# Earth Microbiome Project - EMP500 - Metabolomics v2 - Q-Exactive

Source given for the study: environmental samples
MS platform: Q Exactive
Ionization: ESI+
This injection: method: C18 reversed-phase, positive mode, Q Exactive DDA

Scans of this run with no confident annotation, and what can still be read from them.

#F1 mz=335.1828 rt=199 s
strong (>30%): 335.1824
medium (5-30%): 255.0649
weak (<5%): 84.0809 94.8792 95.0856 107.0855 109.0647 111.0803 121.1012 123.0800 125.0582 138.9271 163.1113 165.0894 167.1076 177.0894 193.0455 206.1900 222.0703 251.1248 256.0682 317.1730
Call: Tentative composition C17H28NaO5+.

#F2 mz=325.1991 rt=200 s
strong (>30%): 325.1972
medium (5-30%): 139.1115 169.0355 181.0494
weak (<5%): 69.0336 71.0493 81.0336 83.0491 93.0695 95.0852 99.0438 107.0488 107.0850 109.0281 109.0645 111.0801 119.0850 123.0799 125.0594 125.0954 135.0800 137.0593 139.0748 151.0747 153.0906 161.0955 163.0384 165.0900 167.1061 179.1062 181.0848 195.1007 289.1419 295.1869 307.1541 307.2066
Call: Small ions: 161.0955 C11H13O+, 139.1115 C9H15O+, 135.0800 C9H11O+, 125.0594 C7H9O2+, 123.0799 C8H11O+, 119.0850 C9H11+, 111.0801 C7H11O+, 109.0645 C7H9O+, 109.0281 C6H5O2+, 107.0850 C8H11+, 107.0488 C7H7O+, 99.0438 C5H7O2+, 95.0852 C7H11+, 93.0695 C7H9+, 83.0491 C5H7O+, 81.0336 C5H5O+, 71.0493 C4H7O+, 69.0336 C4H5O+.

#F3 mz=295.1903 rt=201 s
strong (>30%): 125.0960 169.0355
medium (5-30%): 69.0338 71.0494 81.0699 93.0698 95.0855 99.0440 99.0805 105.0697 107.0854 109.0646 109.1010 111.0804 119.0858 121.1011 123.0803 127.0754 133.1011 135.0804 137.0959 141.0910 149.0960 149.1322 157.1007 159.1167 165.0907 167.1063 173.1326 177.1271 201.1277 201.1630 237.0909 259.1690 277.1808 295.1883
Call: Ion C17H27O4+, likely [M+H]+ of C17H26O4; structure open.
Assigned peaks: m/z 69.0338 C4H5O+; m/z 71.0494 C4H7O+; m/z 81.0699 C6H9+; m/z 93.0698 C7H9+; m/z 95.0855 C7H11+; m/z 99.0440 C5H7O2+ loss of C12H20O2; m/z 99.0805 C6H11O+ loss of C11H16O3; m/z 105.0697 C8H9+ loss of C9H18O4; m/z 107.0854 C8H11+ loss of C9H16O4; m/z 109.0646 C7H9O+ loss of C10H18O3; m/z 109.1010 C8H13+ loss of C9H14O4; m/z 111.0804 C7H11O+ loss of C10H16O3; m/z 119.0858 C9H11+ loss of C8H16O4; m/z 121.1011 C9H13+ loss of C8H14O4; m/z 123.0803 C8H11O+ loss of C9H16O3; m/z 125.0960 C8H13O+ loss of C9H14O3; m/z 127.0754 C7H11O2+ loss of C10H16O2; m/z 133.1011 C10H13+ loss of C7H14O4; m/z 135.0804 C9H11O+ loss of C8H16O3; m/z 137.0959 C9H13O+ loss of C8H14O3; m/z 141.0910 C8H13O2+ loss of C9H14O2; m/z 149.0960 C10H13O+ loss of C7H14O3; m/z 149.1322 C11H17+ loss of C6H10O4; m/z 157.1007 C12H13+ loss of C5H14O4; m/z 159.1167 C12H15+ loss of C5H12O4; m/z 165.0907 C10H13O2+ loss of C7H14O2; m/z 167.1063 C10H15O2+ loss of C7H12O2; m/z 173.1326 C13H17+ loss of C4H10O4; m/z 177.1271 C12H17O+ loss of C5H10O3; m/z 201.1277 C14H17O+ loss of C3H10O3; m/z 201.1630 C15H21+ loss of C2H6O4; m/z 259.1690 C17H23O2+ loss of 2 H2O; m/z 295.1883 precursor
